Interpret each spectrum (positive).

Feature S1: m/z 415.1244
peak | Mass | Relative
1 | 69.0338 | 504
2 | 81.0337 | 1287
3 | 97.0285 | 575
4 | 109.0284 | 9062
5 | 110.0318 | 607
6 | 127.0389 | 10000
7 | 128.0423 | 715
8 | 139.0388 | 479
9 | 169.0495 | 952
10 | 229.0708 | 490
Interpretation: Likely formula C18H22O11 ([M+H]+, ion C18H23O11+). (p = 0.80). Eluted at 3.1 min.
Assigned peaks: 229.0708 = C10H13O6+; 169.0495 = C8H9O4+; 139.0388 = C7H7O3+; 127.0389 = C6H7O3+; 109.0284 = C6H5O2+; 97.0285 = C5H5O2+; 81.0337 = C5H5O+; 69.0338 = C4H5O+

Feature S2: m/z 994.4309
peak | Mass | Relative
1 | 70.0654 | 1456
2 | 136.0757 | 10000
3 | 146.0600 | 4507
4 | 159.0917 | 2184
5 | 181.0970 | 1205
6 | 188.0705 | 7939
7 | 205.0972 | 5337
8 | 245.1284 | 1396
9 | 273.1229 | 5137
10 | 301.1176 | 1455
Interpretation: Small ions: 159.0917 C10H11N2+, 70.0654 C4H8N+. Often a marker: 159.0917 (tryptophan immonium); isomers are possible. Eluted at 3.1 min.

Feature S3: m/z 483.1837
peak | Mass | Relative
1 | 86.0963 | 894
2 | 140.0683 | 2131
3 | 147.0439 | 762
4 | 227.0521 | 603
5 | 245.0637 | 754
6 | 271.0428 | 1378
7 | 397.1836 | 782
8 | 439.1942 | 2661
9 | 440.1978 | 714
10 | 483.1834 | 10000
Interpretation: Precursor loses CO2 to 439.1942, C3H2O3 to 397.1836. Small ions: 86.0963 C5H12N+. Often a marker: 86.0963 (leucine or isoleucine immonium); isomers are possible. Eluted at 3.1 min.

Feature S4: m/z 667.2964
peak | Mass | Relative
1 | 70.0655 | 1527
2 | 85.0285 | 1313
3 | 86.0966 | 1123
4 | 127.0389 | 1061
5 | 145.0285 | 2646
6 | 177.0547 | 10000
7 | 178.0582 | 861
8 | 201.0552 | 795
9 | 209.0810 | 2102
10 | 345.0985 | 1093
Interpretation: Small ions: 86.0966 C5H12N+, 85.0285 C4H5O2+, 70.0655 C4H8N+. Often a marker: 70.0655 (proline immonium); isomers are possible. Eluted at 3.1 min.

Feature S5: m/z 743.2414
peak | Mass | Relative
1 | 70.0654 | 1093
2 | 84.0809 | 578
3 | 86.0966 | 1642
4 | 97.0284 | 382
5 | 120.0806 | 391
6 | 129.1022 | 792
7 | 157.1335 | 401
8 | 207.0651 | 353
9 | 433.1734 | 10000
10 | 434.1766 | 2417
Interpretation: Small ions: 86.0966 C5H12N+, 84.0809 C5H10N+, 70.0654 C4H8N+. Eluted at 3.1 min.

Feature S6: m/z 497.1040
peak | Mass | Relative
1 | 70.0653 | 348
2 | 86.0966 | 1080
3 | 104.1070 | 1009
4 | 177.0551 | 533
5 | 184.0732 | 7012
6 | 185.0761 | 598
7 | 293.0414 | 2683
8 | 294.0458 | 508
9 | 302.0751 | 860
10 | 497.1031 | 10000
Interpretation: Candidate ion formulas, none certain: C20H21N2O13+ 0.55. Top candidate: [M+H]+ of C20H20N2O13. If C20H21N2O13+: fragments: 293.0414 C12H9N2O7+, 177.0551 C10H9O3+, 86.0966 C5H12N+, 70.0653 C4H8N+. Eluted at 3.2 min.

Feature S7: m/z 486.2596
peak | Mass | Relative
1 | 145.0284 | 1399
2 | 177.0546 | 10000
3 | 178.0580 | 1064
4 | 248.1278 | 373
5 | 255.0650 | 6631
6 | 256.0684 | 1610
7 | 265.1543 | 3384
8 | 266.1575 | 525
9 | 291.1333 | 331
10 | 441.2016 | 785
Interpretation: Candidate ion formulas, none certain: C26H36N3O6+ 0.19. Eluted at 3.2 min.

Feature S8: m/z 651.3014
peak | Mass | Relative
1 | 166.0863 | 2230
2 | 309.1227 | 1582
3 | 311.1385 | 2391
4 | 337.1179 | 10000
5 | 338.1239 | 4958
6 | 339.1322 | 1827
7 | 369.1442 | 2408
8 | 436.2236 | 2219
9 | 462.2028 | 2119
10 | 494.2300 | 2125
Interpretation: Unknown. Eluted at 3.2 min.

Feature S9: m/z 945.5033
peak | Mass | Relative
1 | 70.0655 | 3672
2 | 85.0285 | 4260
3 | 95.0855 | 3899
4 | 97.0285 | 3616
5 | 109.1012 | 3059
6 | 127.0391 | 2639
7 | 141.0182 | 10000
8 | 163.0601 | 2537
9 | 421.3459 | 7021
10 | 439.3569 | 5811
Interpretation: Small ions: 109.1012 C8H13+, 95.0855 C7H11+, 85.0285 C4H5O2+, 70.0655 C4H8N+. Often a marker: 70.0655 (proline immonium); isomers are possible. Eluted at 3.2 min.

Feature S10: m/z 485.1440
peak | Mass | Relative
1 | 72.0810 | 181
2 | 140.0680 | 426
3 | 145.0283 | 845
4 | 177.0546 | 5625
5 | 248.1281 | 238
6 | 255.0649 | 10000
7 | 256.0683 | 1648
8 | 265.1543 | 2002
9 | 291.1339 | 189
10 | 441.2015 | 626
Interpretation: Likely formula C25H24O10 ([M+H]+, ion C25H25O10+). Likely class: Isoflavonoids. (p = 0.81). Eluted at 3.2 min.
Assigned peaks: 255.0649 = C15H11O4+; 177.0546 = C10H9O3+; 145.0283 = C9H5O2+
Possible structures for C25H24O10 [M+H]+ (probability): CC=CC(=O)OCC1OC(Oc2ccc3c(=O)c(-c4ccc(O)cc4)coc3c2)C(O)C(O)C1O (in silico) (0.21); none of these (0.79)

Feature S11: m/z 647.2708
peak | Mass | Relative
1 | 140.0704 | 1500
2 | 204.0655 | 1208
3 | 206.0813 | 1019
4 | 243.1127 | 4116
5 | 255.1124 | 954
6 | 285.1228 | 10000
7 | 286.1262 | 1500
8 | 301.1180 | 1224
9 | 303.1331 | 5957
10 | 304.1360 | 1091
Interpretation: Not annotated. Eluted at 3.2 min.

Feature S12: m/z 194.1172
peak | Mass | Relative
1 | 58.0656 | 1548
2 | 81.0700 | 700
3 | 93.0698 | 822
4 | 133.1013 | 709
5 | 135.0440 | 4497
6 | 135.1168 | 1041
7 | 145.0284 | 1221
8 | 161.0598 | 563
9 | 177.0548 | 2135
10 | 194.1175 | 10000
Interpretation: Best ion formula, uncertain: C11H16NO2+. (p = 0.79). Eluted at 3.2 min.
Assigned peaks: 194.1175 = C11H16NO2+ precursor; 135.1168 = C10H15+; 135.0440 = C8H7O2+; 133.1013 = C10H13+; 93.0698 = C7H9+; 81.0700 = C6H9+; 58.0656 = C3H8N+
Possible structures for C11H16NO2 [M]+ (probability): (4-carboxyphenyl)methyl-trimethylazanium, C[N+](C)(C)Cc1ccc(C(=O)O)cc1 (0.16); none of these (0.84)

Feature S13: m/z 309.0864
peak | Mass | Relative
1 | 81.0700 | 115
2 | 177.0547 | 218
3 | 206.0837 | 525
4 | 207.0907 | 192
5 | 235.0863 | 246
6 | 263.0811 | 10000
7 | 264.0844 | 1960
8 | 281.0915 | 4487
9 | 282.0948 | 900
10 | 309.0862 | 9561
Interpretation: Likely Flazin, O=C(O)c1cc2c([nH]c3ccccc32)c(-c2ccc(CO)o2)n1 (C17H12N2O4, [M+H]+). (p = 0.75). Eluted at 3.2 min.
Assigned peaks: 309.0862 = C17H13N2O4+ precursor; 281.0915 = C16H13N2O3+; 263.0811 = C16H11N2O2+
Possible structures for C17H12N2O4 [M+H]+ (probability): Flazin, O=C(O)c1cc2c([nH]c3ccccc32)c(-c2ccc(CO)o2)n1 (0.75); none of these (0.25)

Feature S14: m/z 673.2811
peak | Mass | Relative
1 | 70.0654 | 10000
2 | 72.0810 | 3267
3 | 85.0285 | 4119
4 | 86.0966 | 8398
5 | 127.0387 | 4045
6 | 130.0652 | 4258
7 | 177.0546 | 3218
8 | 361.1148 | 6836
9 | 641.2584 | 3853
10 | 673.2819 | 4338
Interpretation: Precursor loses CH4O to 641.2584. Small ions: 130.0652 C9H8N+, 86.0966 C5H12N+, 85.0285 C4H5O2+, 72.0810 C4H10N+, 70.0654 C4H8N+. Often a marker: 130.0652 (indole methylene), 86.0966 (leucine or isoleucine immonium), 70.0654 (proline immonium); isomers are possible. Candidate ion formulas, none certain: C30H45N2O15+ 0.08. Eluted at 3.2 min.

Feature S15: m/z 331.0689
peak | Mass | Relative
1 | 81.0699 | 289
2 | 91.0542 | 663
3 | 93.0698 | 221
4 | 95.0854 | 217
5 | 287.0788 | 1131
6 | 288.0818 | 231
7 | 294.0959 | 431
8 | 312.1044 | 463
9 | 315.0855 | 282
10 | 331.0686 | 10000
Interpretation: Composition C17H12N2NaO4+; not identified further. This ion alone may not settle the call. Eluted at 3.2 min.

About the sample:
Organism or sample type: Mus musculus
MS platform: Q Exactive
Preparation in this study: C18 reversed-phase UHPLC with Thermo Q Exactive, positive polarity LC-MS/MS.
Study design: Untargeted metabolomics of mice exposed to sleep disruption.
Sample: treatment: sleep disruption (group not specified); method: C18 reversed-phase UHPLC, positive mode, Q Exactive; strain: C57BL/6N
Study: ONR MouseStudy
